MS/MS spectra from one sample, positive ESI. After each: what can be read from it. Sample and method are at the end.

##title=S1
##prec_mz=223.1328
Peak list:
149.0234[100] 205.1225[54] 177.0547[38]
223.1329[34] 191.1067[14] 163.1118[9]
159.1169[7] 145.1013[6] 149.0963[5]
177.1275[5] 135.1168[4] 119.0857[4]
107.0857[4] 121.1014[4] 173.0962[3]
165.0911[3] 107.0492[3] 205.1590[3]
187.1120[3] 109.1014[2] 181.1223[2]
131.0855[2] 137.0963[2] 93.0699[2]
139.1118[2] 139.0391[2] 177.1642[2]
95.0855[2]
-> Ion C13H19O3+, likely [M+H]+ of C13H18O3; structure open. Some main peaks are unassigned, so the spectrum may be mixed. RT = 17.2 min

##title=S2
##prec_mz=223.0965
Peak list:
149.0234[100] [C8H5O3+] 177.0546[35] [C10H9O3+] 205.1223[24]
191.1066[10] 163.1117[8] 145.1011[5] [C11H13+]
159.1168[5] 149.0962[4] 121.1011[4]
135.1168[3] 107.0856[3] 177.1277[3]
95.0491[3] 167.0342[3] 95.0855[3]
187.1118[3] 173.0963[2] 111.0440[2]
165.0911[2] 137.0962[2] 135.0806[2]
109.1011[2]
-> [M+H]+ of C12H14O4; a weak lead is Diethyl phthalate, CCOC(=O)c1ccccc1C(=O)OCC or something close to it. (p = 0.59). RT = 17.2 min.
Ranked candidates for C12H14O4 [M+H]+: Diethyl phthalate, CCOC(=O)c1ccccc1C(=O)OCC (0.23); something else (0.77)

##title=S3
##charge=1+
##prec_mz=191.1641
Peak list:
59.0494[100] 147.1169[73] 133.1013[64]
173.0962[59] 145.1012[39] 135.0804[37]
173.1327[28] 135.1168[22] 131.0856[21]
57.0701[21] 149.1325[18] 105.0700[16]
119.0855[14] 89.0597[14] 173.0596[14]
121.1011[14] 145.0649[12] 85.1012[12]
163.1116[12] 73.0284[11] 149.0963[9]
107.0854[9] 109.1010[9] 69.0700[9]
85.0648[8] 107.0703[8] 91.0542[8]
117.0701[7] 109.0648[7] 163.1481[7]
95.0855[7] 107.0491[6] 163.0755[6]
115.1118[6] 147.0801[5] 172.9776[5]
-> Ion C10H23O3+, likely [M+H]+ of C10H22O3; structure open. RT = 17.2 min

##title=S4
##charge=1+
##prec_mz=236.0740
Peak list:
219.0476[100] [C12H11O2S+] 159.0653[85] 141.0006[18] [C6H5O2S+ (piece *S(=O)(=O)c1ccccc1)]
208.1701[16] 218.1543[14] 159.0807[11] [C11H11O+]
190.1594[9] 95.0492[9] [C6H7O+] 180.1101[9]
176.1071[7] [C11H14NO+] 208.1337[6] 194.1179[6]
204.1027[6] [C12H14NO2+] 57.0338[6] [C3H5O+] 101.0599[4] [C5H9O2+]
200.1640[4] 98.0322[4] 220.7978[4]
229.2466[3]
-> Likely Diphenylsulfone, O=S(=O)(c1ccccc1)c1ccccc1 (C12H10O2S, [M+NH4]+). Likely class: Benzene and substituted derivatives. (p = 0.82). RT = 17.2 min.
Ranked candidates for C12H10O2S [M+NH4]+: Diphenylsulfone, O=S(=O)(c1ccccc1)c1ccccc1 (0.82); something else (0.18)

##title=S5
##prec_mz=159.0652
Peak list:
159.0652[100] [C7H11O4+ (precursor)] 95.0856[81] 57.0338[42] [C3H5O+]
141.0911[41] 81.0699[39] [C6H9+] 113.0961[28]
131.0856[25] 99.0805[22] 123.0805[21]
99.0440[20] [C5H7O2+] 89.0597[16] [C4H9O2+] 71.0492[15] [C4H7O+]
117.0546[14] [C5H9O3+] 95.0491[11] [C6H7O+] 97.0648[10] [C6H9O+]
103.0754[10] [C5H11O2+] 57.0701[10] [C4H9+] 69.0700[10] [C5H9+]
117.0699[9] 85.0284[9] [C4H5O2+] 113.0597[8] [C6H9O2+]
85.0648[8] [C5H9O+] 127.0753[8] 141.0546[7] [C7H9O3+]
123.1169[7] 141.1273[7] 55.0545[7] [C4H7+]
146.9612[7] 71.0857[7] [C5H11+] 67.0544[7] [C5H7+]
101.0597[6] [C5H9O2+] 61.0287[6] [C2H5O2+] 79.0542[6] [C6H7+]
77.0153[5] 81.0337[5] [C5H5O+] 153.9559[4]
-> Ion C7H11O4+, likely [M+H]+ of C7H10O4; structure open. (p = 0.84). RT = 17.3 min

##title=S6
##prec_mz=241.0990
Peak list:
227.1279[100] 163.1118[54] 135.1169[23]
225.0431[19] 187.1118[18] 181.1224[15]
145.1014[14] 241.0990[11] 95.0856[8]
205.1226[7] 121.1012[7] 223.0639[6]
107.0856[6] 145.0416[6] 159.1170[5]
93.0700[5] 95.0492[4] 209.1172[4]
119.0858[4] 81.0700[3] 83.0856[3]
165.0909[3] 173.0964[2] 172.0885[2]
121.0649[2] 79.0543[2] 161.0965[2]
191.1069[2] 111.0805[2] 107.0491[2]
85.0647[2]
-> Low-mass fragments fit 163.1118 C11H15O+, 159.1170 C12H15+, 145.1014 C11H13+, 135.1169 C10H15+, 107.0856 C8H11+, 95.0856 C7H11+. RT = 17.4 min

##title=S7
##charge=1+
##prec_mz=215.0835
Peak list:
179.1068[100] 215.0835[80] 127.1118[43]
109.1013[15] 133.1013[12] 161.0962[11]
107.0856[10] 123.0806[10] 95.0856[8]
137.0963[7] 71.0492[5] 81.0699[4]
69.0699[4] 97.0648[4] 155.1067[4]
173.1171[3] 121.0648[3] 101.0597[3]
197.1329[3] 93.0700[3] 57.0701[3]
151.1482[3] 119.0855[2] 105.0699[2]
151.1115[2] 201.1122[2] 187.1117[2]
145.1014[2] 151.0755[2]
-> Ranked ion formulas (unconfirmed): C11H16ClO2+ (94% of fragment height). Mass differences fit HCl to 179.1068. Low-mass fragments fit 137.0963 C9H13O+, 133.1013 C10H13+, 127.1118 C8H15O+, 123.0806 C8H11O+, 109.1013 C8H13+, 107.0856 C8H11+, 95.0856 C7H11+, 71.0492 C4H7O+. RT = 17.4 min

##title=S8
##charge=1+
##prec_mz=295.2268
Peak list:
277.2165[100] [C18H29O2+] 295.2263[52] [C18H31O3+ (precursor)] 151.1120[47] [C10H15O+]
99.0805[47] [C6H11O+] 161.1324[29] [C12H17+] 163.1118[29] [C11H15O+]
109.1012[27] [C8H13+] 71.0857[26] [C5H11+] 121.1013[24]
81.0700[24] [C6H9+] 95.0856[24] [C7H11+] 147.1169[24] [C11H15+]
165.1276[20] [C11H17O+] 133.1012[19] [C10H13+] 111.0805[18] [C7H11O+]
259.2062[17] [C18H27O+] 135.1170[17] [C10H15+] 93.0700[17] [C7H9+]
179.1433[16] [C12H19O+] 107.0857[16] [C8H11+] 219.1381[14]
69.0700[14] [C5H9+] 277.1805[14] 67.0544[13] [C5H7+]
83.0855[13] [C6H11+] 119.0856[12] [C9H11+] 145.1014[12] [C11H13+]
123.0804[11] [C8H11O+] 175.1119[10] 127.1119[10] [C8H15O+]
109.0647[10] [C7H9O+] 71.0493[10] [C4H7O+] 91.0544[10] [C7H7+]
241.1949[10] [C18H25+] 149.1326[9] [C11H17+] 135.0808[9] [C9H11O+]
-> Ion C18H31O3+, likely [M+H]+ of C18H30O3; structure open. Likely class: Fatty Acyls. (p = 0.93). RT = 17.4 min

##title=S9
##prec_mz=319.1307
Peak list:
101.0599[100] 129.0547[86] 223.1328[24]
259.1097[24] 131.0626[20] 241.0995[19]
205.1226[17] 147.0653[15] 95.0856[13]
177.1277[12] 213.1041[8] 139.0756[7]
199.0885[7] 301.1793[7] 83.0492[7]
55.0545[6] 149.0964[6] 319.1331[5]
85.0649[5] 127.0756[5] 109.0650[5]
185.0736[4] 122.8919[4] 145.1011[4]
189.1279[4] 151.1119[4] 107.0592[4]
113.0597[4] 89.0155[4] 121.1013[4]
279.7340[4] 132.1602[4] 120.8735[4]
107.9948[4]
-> Ranked ion formulas (unconfirmed): C14H24O6P+ (97% of fragment height); C19H20NaO3+ (79% of fragment height). If right, neutral C14H23O6P, [M+H]+. Under C14H24O6P+: fragments: 259.1097 C12H20O4P+, 241.0995 C12H18O3P+, 223.1328 C13H19O3+, 205.1226 C13H17O2+, 189.1279 C13H17O+, 177.1277 C12H17O+, 151.1119 C10H15O+, 149.0964 C10H13O+, 145.1011 C11H13+, 139.0756 C8H11O2+, 129.0547 C6H9O3+, 127.0756 C7H11O2+, 113.0597 C6H9O2+, 109.0650 C7H9O+, 101.0599 C5H9O2+, 95.0856 C7H11+, 85.0649 C5H9O+, 83.0492 C5H7O+, 55.0545 C4H7+. Mass differences fit C2H4O2 to 259.1097. RT = 17.4 min

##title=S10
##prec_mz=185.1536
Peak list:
167.1068[100] 83.0856[83] [C6H11+] 69.0700[82] [C5H9+]
139.1119[82] [C9H15O+] 107.0856[81] [C8H11+] 121.1012[76]
149.1326[66] [C11H17+] 185.1538[66] [C11H21O2+ (precursor)] 167.1431[54] [C11H19O+]
97.1013[53] [C7H13+] 125.0961[47] [C8H13O+] 149.0963[45]
93.0700[42] [C7H9+] 111.0805[38] [C7H11O+] 123.1169[37] [C9H15+]
97.0649[33] [C6H9O+] 55.0545[33] [C4H7+] 109.1012[31] [C8H13+]
81.0700[29] [C6H9+] 71.0493[28] [C4H7O+] 95.0856[26] [C7H11+]
117.9798[24] 109.0649[24] 125.0598[23]
85.0648[23] [C5H9O+] 57.0701[18] [C4H9+] 139.0753[18]
111.0440[17] 153.0911[15] 111.1168[13] [C8H15+]
71.0856[13] [C5H11+] 123.0806[12] [C8H11O+] 101.0596[11] [C5H9O2+]
167.0700[11] 79.0542[11] [C6H7+] 99.0805[11] [C6H11O+]
-> The ion is C11H21O2+. (p = 1.00). RT = 17.4 min

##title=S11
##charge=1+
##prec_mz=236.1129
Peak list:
159.0653[100] [C7H11O4+] 219.0476[54] 208.1700[19]
218.1260[12] 141.0007[11] 101.0598[10] [C5H9O2+]
218.1541[10] 217.7856[8] 208.1338[6]
176.1071[5] 148.0842[5] 230.9310[4]
92.0741[4] 57.0702[4] [C4H9+] 78.9670[4]
57.0718[4] 199.1856[4] 82.1087[4]
-> Best ion formula, uncertain: C9H18NO6+. This spectrum alone may not be enough to confirm it. (p = 0.84). RT = 17.4 min.
Ranked candidates for C9H14O6 [M+NH4]+: triacetin, CC(=O)OCC(COC(C)=O)OC(C)=O (0.53); 1,1-diacetyloxypropan-2-yl acetate, CC(=O)OC(C)C(OC(C)=O)OC(C)=O (0.10); something else (0.37)

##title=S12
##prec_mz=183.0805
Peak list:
105.0336[100] [C7H5O+] 183.0807[48] [C13H11O+ (precursor)] 123.1168[17]
95.0856[16] 123.0805[14] 165.0913[12]
109.1013[11] 165.1275[11] 137.0962[10]
137.1326[10] 81.0700[10] 147.1170[9]
98.9843[8] 127.0157[8] 131.9745[6]
121.1013[6] 119.0857[5] 95.0492[4] [C6H7O+]
113.9638[4] 99.0442[4] 69.0701[4]
105.0700[4] 159.9695[4] 67.0544[4]
93.0700[4] 107.0856[4] 97.0649[3]
127.0754[3] 151.0754[3] 147.0806[3]
125.0598[3] 99.0805[3] 71.0492[3]
109.0648[3] 109.0286[3] 155.1066[3]
-> [M+H]+ of C13H10O; a weak lead is Benzophenone, O=C(c1ccccc1)c1ccccc1 or something close to it. (p = 0.50). RT = 17.4 min.
Ranked candidates for C13H10O [M+H]+: Benzophenone, O=C(c1ccccc1)c1ccccc1 (0.36); something else (0.64)

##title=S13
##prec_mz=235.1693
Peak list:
235.1693[100] [C15H23O2+ (precursor)] 179.1067[14] [C11H15O2+] 217.1225[13]
147.0806[12] [C10H11O+] 113.0232[8] 101.0598[7] [C5H9O2+]
121.1011[6] 217.1949[5] 123.0441[4] [C7H7O2+]
95.0856[4] [C7H11+] 175.1120[4] [C12H15O+] 161.1326[3] [C12H17+]
57.0702[3] [C4H9+] 93.0701[3] [C7H9+] 119.0855[3] [C9H11+]
175.1483[3] [C13H19+] 193.1226[3] [C12H17O2+] 107.0493[3] [C7H7O+]
107.0856[2] [C8H11+] 135.1171[2] [C10H15+] 218.1105[2]
133.1012[2] [C10H13+] 147.1171[2] [C11H15+] 109.1011[2] [C8H13+]
191.1796[2] [C14H23+] 81.0700[2] [C6H9+] 175.0760[2]
189.1276[2] [C13H17O+] 221.7885[2] 173.0808[2]
59.0495[2] [C3H7O+] 189.1638[2] [C14H21+] 143.0853[1]
173.1330[1] [C13H17+] 217.1584[1] [C15H21O+] 105.0698[1] [C8H9+]
-> Ion C15H23O2+, likely [M+H]+ of C15H22O2; structure open. (p = 0.85). RT = 17.5 min.
Ranked candidates for C15H22O2 [M+H]+: 3,5-Ditert-butyl-4-hydroxybenzaldehyde, CC(C)(C)c1cc(C=O)cc(C(C)(C)C)c1O (0.16); something else (0.84)

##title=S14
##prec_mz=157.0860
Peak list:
139.1118[100] 69.0700[94] [C5H9+] 121.1012[69]
97.1013[62] 93.0700[44] [C7H9+] 81.0700[40] [C6H9+]
97.0649[34] [C6H9O+] 95.0856[32] [C7H11+] 111.1169[32]
55.0546[24] [C4H7+] 139.0755[22] [C8H11O2+] 111.0805[17] [C7H11O+]
83.0492[14] [C5H7O+] 79.0543[13] [C6H7+] 67.0544[11] [C5H7+]
83.0855[11] [C6H11+] 57.0702[9] [C4H9+] 157.0859[7] [C8H13O3+ (precursor)]
101.0598[6] [C5H9O2+] 57.0338[4] [C3H5O+] 71.0492[4] [C4H7O+]
99.0805[3] 69.0336[3] 115.1116[3]
111.0440[3] 121.0649[2] 55.0182[2]
85.0648[2] 73.0648[2] 115.0754[2]
59.0494[2] 101.0234[2]
-> Ion C8H13O3+, likely [M+H]+ of C8H12O3; structure open. (p = 0.76). RT = 17.5 min

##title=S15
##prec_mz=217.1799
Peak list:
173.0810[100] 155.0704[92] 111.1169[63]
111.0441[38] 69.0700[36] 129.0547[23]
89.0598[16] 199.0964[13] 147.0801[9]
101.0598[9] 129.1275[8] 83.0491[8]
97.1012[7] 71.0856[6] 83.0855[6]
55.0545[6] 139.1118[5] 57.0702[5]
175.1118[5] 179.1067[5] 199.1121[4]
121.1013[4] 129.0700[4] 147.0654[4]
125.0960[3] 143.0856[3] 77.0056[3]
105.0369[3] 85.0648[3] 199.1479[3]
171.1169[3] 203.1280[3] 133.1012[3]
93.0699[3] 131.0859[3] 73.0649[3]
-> Ion C12H25O3+, likely [M+H]+ of C12H24O3; structure open. RT = 17.5 min

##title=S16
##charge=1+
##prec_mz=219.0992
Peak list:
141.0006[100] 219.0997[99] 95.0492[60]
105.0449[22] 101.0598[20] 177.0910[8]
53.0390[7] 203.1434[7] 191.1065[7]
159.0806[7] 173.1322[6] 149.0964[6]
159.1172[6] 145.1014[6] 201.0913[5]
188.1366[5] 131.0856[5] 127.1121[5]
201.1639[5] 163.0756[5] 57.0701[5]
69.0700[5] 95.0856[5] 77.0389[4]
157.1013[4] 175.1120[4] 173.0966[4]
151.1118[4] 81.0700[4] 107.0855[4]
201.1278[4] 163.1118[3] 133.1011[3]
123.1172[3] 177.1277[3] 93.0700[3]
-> The ion is C11H16NaO3+. Another ion of the same compound would help confirm this. RT = 17.5 min

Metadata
Source given for the study: environmental samples
Extract: PPL solid-phase extraction
Method: laboratory 24
Material: algae extract
Study: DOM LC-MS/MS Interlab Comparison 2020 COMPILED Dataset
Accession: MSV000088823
